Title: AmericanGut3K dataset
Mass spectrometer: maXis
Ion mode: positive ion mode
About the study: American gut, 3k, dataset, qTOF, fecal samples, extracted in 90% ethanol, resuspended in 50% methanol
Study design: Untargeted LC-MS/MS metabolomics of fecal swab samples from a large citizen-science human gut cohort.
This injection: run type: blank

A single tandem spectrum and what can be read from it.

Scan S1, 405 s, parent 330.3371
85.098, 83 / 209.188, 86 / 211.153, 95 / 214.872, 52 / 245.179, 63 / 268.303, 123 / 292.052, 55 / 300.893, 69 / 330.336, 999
Tentative composition C20H44NO2+.
